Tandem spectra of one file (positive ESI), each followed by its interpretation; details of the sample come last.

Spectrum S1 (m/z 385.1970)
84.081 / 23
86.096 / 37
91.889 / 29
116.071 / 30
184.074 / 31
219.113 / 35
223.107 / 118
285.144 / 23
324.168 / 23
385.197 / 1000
By mass alone: 116.071 C5H10NO2+, 86.096 C5H12N+, 84.081 C5H10N+. Often a marker: 84.081 (lysine or pipecolate immonium); isomers are possible. Candidate ion formulas, none certain: C18H29N2O7+ (64% of fragment height). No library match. RT = 53 s

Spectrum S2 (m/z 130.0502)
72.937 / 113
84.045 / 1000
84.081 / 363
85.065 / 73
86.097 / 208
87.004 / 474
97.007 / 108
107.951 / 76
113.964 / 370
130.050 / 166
C5H8NO3+; most likely C5H7NO3 as [M+H]+. No structure assigned. Some main peaks are unassigned, so the spectrum may be mixed. RT = 50 s

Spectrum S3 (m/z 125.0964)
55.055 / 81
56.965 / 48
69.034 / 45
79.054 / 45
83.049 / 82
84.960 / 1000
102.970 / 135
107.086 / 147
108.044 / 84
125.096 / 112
C8H13O+; most likely C8H12O as [M+H]+. No structure assigned. Some main peaks are unassigned, so the spectrum may be mixed. RT = 53 s

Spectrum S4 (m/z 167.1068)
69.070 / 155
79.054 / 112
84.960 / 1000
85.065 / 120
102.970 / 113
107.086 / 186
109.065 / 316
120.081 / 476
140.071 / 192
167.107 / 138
Mass differences fit C2H4O2 to 107.086. By mass alone: 120.081 C8H10N+, 109.065 C7H9O+, 107.086 C8H11+, 85.065 C5H9O+, 79.054 C6H7+, 69.070 C5H9+. Often a marker: 120.081 (phenylalanine immonium); isomers are possible. No formula scored well. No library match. RT = 45 s

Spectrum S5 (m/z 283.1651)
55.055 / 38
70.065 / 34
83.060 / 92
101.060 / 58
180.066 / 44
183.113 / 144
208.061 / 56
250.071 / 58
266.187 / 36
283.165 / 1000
Ion formula probably C14H23N2O4+. Estimated probability 0.57. RT = 41 s.
Assigned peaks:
  55.055 C4H7+
  70.065 C4H8N+
  83.060 C4H7N2+
  101.060 C5H9O2+
  180.066 C9H10NO3+
  183.113 C9H15N2O2+
  283.165 precursor

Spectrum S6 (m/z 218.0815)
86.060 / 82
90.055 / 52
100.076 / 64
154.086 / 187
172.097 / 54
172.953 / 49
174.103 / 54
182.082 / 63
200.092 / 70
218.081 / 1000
By mass alone: 154.086 C8H12NO2+, 86.060 C4H8NO+. No formula scored well. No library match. RT = 39 s

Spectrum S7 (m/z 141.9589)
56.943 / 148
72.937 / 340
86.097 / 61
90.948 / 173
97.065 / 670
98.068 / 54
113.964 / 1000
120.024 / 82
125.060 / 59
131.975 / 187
Reads as iron adduct ion (FeC3H4NO2+). Estimated probability 0.97. RT = 40 s

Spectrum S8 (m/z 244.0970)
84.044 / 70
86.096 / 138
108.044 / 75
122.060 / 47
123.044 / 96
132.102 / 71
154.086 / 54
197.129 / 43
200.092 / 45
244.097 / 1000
C14H14NO3+; most likely C14H13NO3 as [M+H]+. No structure assigned. RT = 40 s

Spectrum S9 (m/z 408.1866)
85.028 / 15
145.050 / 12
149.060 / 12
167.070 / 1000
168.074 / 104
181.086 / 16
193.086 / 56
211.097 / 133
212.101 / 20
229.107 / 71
[M+NH4]+ of C17H26O10; a weak lead is COc1cc(CC(O)CO)cc(OC)c1OC1OC(CO)C(O)C(O)C1O or something close to it. Estimated probability 0.53. RT = 48 s.
Possible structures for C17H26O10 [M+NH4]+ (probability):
  COc1cc(CC(O)CO)cc(OC)c1OC1OC(CO)C(O)C(O)C1O (0.53)
  Todatriol glucoside, COc1cc(CC(O)COC2OC(CO)C(O)C(O)C2O)cc(O)c1OC (0.10)
  COc1cc(CC(O)COC2OC(CO)C(O)C(O)C2O)cc(OC)c1O (0.06)
  something else (0.31)
Assigned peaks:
  167.070 C9H11O3+
  193.086 C11H13O3+
  211.097 C11H15O4+
  229.107 C11H17O5+

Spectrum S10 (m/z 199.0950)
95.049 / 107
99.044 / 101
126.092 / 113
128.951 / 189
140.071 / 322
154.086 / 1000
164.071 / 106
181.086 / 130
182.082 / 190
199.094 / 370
By mass alone: 154.086 C8H12NO2+, 140.071 C7H10NO2+, 126.092 C7H12NO+, 99.044 C5H7O2+, 95.049 C6H7O+. No formula scored well. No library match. RT = 42 s

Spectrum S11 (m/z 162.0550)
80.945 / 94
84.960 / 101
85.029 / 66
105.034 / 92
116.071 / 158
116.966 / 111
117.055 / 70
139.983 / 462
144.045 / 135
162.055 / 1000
Ion formula probably C9H8NO2+. RT = 46 s

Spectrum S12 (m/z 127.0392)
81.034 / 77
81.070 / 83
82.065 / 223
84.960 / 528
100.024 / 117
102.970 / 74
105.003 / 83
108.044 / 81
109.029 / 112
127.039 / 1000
Ion formula probably C6H7O3+. A better scan would help confirm this. RT = 50 s

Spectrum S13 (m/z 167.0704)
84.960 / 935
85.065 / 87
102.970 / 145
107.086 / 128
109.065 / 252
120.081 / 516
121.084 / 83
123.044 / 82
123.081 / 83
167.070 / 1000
By mass alone: 123.081 C8H11O+, 123.044 C7H7O2+, 109.065 C7H9O+, 107.086 C8H11+, 85.065 C5H9O+. No formula scored well. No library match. RT = 43 s

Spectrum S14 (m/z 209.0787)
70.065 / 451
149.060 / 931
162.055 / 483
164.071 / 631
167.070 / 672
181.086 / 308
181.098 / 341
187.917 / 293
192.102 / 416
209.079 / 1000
By mass alone: 70.065 C4H8N+. Often a marker: 70.065 (proline immonium); isomers are possible. No formula scored well. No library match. RT = 53 s

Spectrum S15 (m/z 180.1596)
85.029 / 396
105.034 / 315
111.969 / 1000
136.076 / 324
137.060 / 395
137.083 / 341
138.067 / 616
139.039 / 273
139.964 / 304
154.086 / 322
No formula scored well. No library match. RT = 41 s

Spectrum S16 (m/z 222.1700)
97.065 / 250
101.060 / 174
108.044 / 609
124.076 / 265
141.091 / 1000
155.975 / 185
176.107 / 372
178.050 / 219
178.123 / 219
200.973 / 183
Ion formula C10H24NO4+; adduct and structure open. RT = 43 s

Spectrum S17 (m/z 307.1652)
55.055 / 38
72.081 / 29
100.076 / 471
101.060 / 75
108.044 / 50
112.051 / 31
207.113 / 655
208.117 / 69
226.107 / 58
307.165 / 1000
Ion formula probably C16H23N2O4+. This ion alone may not settle the call. Estimated probability 0.74. RT = 49 s.
Assigned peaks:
  55.055 C4H7+
  72.081 C4H10N+
  100.076 C5H10NO+
  101.060 C5H9O2+
  108.044 C6H6NO+
  207.113 C11H15N2O2+
  226.107 C11H16NO4+ (C5H7N lost)
  307.165 precursor

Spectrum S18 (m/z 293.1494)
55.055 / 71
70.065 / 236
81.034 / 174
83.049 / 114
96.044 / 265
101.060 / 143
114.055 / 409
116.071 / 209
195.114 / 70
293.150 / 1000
C15H21N2O4+; most likely C15H20N2O4 as [M+H]+. No structure assigned. A better scan would help confirm this. Estimated probability 0.78. RT = 48 s.
Assigned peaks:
  55.055 C4H7+
  70.065 C4H8N+
  81.034 C5H5O+
  83.049 C5H7O+
  96.044 C5H6NO+
  101.060 C5H9O2+
  114.055 C5H8NO2+
  116.071 C5H10NO2+
  195.114 C10H15N2O2+ (C5H6O2 lost)
  293.150 precursor

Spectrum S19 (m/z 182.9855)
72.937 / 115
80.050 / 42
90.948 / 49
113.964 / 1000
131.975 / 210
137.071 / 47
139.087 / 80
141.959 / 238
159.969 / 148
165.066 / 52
Reads as inorganic or metal-containing ion. Estimated probability 0.80. RT = 36 s

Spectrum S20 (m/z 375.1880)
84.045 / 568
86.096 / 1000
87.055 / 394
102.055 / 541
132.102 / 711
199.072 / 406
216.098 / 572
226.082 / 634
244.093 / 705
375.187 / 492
[M+H]+ of C15H26N4O7; a weak lead is Asn-Glu-Ile, CCC(C)C(NC(=O)C(CCC(=O)O)NC(=O)C(N)CC(N)=O)C(=O)O or something close to it. Estimated probability 0.52. RT = 53 s.
Possible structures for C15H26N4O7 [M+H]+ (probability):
  Asn-Glu-Ile, CCC(C)C(NC(=O)C(CCC(=O)O)NC(=O)C(N)CC(N)=O)C(=O)O (0.34)
  Asn-Glu-Leu, CC(C)CC(NC(=O)C(CCC(=O)O)NC(=O)C(N)CC(N)=O)C(=O)O (0.03)
  something else (0.63)
Assigned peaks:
  84.045 C4H6NO+
  86.096 C5H12N+
  87.055 C3H7N2O+
  102.055 C4H8NO2+
  132.102 C6H14NO2+
  199.072 C8H11N2O4+
  216.098 C8H14N3O4+
  226.082 C9H12N3O4+
  244.093 C9H14N3O5+
  375.187 precursor

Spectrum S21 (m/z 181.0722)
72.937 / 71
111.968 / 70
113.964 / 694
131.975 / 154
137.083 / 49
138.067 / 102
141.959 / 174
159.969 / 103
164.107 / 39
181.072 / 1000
Ion formula C7H9N4O2+; adduct and structure open. Some main peaks are unassigned, so the spectrum may be mixed. RT = 39 s

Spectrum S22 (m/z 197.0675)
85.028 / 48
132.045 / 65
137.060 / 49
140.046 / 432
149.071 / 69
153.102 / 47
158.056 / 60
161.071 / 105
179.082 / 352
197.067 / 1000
C7H9N4O3+; most likely C7H8N4O3 as [M+H]+. No structure assigned. RT = 52 s

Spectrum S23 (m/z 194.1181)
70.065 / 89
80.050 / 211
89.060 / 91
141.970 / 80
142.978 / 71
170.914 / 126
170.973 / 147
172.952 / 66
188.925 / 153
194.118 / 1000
Ion formula C11H16NO2+; adduct and structure open. A better scan would help confirm this. RT = 52 s

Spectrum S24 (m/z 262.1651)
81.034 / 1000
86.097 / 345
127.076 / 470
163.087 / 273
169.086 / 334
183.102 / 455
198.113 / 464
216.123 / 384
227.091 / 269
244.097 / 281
Ion formula probably C12H24NO5+. Estimated probability 0.74. RT = 47 s.
Assigned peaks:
  81.034 C5H5O+
  86.097 C5H12N+
  127.076 C7H11O2+
  169.086 C9H13O3+ (C3H11NO2 lost)
  183.102 C10H15O3+ (C2H9NO2 lost)
  198.113 C10H16NO3+ (C2H8O2 lost)
  216.123 C10H18NO4+ (C2H6O lost)

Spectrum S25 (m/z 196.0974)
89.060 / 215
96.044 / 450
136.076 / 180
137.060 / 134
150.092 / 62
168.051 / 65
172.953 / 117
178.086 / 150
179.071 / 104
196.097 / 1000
Ion formula probably C10H14NO3+. Estimated probability 0.78. RT = 38 s.
Possible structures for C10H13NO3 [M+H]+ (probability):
  Tyrosine methyl ester, COC(=O)C(N)Cc1ccc(O)cc1 (0.27)
  something else (0.73)
Assigned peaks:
  89.060 C4H9O2+
  96.044 C5H6NO+
  136.076 C8H10NO+ (C2H4O2 lost)
  137.060 C8H9O2+ (C2H5NO lost)
  150.092 C9H12NO+ (CH2O2 lost)
  178.086 C10H12NO2+ (H2O lost)
  179.071 C10H11O3+ (NH3 lost)
  196.097 precursor

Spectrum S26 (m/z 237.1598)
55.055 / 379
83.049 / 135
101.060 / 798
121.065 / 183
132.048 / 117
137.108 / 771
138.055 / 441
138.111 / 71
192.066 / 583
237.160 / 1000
Ion formula probably C13H21N2O2+. Estimated probability 0.75. RT = 49 s.
Assigned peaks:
  55.055 C4H7+
  83.049 C5H7O+
  101.060 C5H9O2+
  121.065 C8H9O+
  137.108 C8H13N2+
  138.055 C7H8NO2+ (C6H13N lost)
  237.160 precursor

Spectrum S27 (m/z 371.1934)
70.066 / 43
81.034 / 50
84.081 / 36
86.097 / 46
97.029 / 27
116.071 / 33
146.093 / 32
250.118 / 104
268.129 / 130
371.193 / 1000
By mass alone: 146.093 C5H12N3O2+, 116.071 C5H10NO2+, 97.029 C5H5O2+, 86.097 C5H12N+, 84.081 C5H10N+, 81.034 C5H5O+, 70.066 C4H8N+. Often a marker: 86.097 (leucine or isoleucine immonium), 84.081 (lysine or pipecolate immonium), 70.066 (proline immonium); isomers are possible. Candidate ion formulas, none certain: C16H27N4O6+ (92% of fragment height). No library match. RT = 51 s

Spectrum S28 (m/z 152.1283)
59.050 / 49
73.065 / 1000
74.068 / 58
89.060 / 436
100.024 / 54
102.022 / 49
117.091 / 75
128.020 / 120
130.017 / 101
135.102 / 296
Tentatively 2-(2-Ethoxyethoxy)ethanol, CCOCCOCCO (C6H14O3, [M+NH4]+). Estimated probability 0.70. RT = 51 s.
Possible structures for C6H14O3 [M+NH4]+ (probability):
  2-(2-Ethoxyethoxy)ethanol, CCOCCOCCO (0.70)
  something else (0.30)
Assigned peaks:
  59.050 C3H7O+ (C3H11NO2 lost)
  73.065 C4H9O+ (C2H9NO2 lost)
  89.060 C4H9O2+ (C2H9NO lost)
  117.091 C6H13O2+ (H2O + NH3 lost)
  135.102 C6H15O3+ (NH3 lost)

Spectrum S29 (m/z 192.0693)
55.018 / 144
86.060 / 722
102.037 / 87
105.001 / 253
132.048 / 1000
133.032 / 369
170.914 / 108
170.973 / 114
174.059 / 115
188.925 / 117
[M+H]+ of C7H13NO3S, probably 3-(2-acetamidoethylsulfanyl)propanoic acid, CC(=O)NCCSCCC(=O)O. Estimated probability 0.71. RT = 48 s.
Possible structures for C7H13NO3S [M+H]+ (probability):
  3-(2-acetamidoethylsulfanyl)propanoic acid, CC(=O)NCCSCCC(=O)O (0.71)
  something else (0.29)
Assigned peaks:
  55.018 C3H3O+
  86.060 C4H8NO+
  102.037 C4H8NS+ (C3H6O3 lost)
  105.001 C3H5O2S+ (C4H9NO lost)
  132.048 C5H10NOS+ (C2H4O2 lost)
  133.032 C5H9O2S+ (C2H5NO lost)
  174.059 C7H12NO2S+ (H2O lost)

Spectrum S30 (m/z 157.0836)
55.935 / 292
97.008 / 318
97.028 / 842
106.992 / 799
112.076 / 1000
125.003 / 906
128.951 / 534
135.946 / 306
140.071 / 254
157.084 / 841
By mass alone: 112.076 C6H10NO+, 97.028 C5H5O2+. No formula scored well. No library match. RT = 39 s
